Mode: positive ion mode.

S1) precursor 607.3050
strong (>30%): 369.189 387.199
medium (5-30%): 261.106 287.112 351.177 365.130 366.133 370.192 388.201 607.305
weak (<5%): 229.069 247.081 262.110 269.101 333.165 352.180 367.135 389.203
Best ion formula, uncertain: C30H48NaO11+. Another ion of the same compound would help confirm this. It comes off at 279 s.
Annotated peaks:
607.305 = C30H48NaO11+ (precursor)
261.106 = C13H18NaO4+
247.081 = C10H15O7+

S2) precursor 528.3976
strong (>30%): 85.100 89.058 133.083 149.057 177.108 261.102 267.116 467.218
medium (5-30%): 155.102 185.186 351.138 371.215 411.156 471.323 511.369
Neutral losses: NH3 to 511.369. Small ions: 89.058 C4H9O2+, 85.100 C6H13+. Possible markers: 89.058 (polyethylene glycol unit). It comes off at 385 s.

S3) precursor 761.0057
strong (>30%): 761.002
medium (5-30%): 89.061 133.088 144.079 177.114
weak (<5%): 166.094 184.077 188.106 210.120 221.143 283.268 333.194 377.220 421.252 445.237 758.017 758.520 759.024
Small ions: 89.061 C4H9O2+. Possible markers: 89.061 (polyethylene glycol unit). It comes off at 498 s.

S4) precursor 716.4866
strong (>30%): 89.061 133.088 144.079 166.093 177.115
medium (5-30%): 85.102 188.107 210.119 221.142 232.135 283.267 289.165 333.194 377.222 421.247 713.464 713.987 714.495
Small ions: 89.061 C4H9O2+, 85.102 C6H13+. Possible markers: 89.061 (polyethylene glycol unit). It comes off at 499 s.

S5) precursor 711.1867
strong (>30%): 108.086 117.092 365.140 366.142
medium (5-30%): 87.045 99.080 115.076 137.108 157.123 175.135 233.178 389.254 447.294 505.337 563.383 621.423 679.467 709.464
Small ions: 157.123 C9H17O2+, 137.108 C8H13N2+, 87.045 C4H7O2+. It comes off at 596 s.

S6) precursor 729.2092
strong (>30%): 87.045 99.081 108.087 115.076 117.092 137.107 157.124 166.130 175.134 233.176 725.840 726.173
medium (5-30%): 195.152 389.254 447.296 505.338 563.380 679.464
Small ions: 137.107 C8H13N2+, 87.045 C4H7O2+. It comes off at 611 s.

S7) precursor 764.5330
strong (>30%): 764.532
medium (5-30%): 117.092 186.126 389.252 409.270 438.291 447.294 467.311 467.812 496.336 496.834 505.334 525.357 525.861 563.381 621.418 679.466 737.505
Unassigned. It comes off at 679 s.

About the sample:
Sample origin: Homo sapiens
Mass spectrometer: maXis
Preparation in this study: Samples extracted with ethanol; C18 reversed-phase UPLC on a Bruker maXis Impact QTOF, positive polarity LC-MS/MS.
Material: oral cavity swab
Method: C18 RP-UPLC maXis Impact positive mode
Clinical group: healthy late preterm infant
Keywords: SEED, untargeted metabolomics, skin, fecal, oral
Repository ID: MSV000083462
